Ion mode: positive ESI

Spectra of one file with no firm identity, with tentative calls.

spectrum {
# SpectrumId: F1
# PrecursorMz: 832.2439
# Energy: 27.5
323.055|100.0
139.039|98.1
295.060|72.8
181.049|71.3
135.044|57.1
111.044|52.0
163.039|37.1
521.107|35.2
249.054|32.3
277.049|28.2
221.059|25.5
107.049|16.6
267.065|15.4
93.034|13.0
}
Best ion formula, uncertain: C42H42NO17+.
Fragment ions: 93.034 = C6H5O+; 107.049 = C7H7O+; 111.044 = C6H7O2+; 135.044 = C8H7O2+; 139.039 = C7H7O3+; 163.039 = C9H7O3+; 181.049 = C9H9O4+; 221.059 = C15H9O2+; 249.054 = C16H9O3+; 267.065 = C16H11O4+; 277.049 = C17H9O4+; 295.060 = C17H11O5+; 323.055 = C18H11O6+; 521.107 = C27H21O11+

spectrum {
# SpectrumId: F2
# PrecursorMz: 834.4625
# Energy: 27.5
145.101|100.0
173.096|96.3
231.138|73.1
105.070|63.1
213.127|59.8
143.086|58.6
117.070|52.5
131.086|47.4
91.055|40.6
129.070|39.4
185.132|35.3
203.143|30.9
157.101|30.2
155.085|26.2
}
Low-mass fragments fit 157.101 C12H13+, 155.085 C12H11+, 145.101 C11H13+, 143.086 C11H11+, 131.086 C10H11+, 129.070 C10H9+, 117.070 C9H9+, 105.070 C8H9+, 91.055 C7H7+. Possible markers: 91.055 (benzyl or tropylium). Formula: undetermined. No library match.

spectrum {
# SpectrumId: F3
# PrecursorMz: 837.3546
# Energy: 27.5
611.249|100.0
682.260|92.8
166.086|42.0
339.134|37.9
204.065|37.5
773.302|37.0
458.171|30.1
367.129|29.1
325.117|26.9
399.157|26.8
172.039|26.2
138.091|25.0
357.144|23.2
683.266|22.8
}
Ion C42H53N4O14+, likely [M+H]+ of C42H52N4O14; structure open. Class: Tetrapyrroles and derivatives.
Fragment ions: 138.091 = C8H12NO+; 166.086 = C9H12NO2+; 172.039 = C10H6NO2+; 204.065 = C11H10NO3+; 339.134 = C19H19N2O4+; 357.144 = C19H21N2O5+; 367.129 = C20H19N2O5+; 399.157 = C24H21N3O3+•; 458.171 = C26H24N3O5+; 682.260 = C34H40N3O12+; 773.302 = C40H45N4O12+
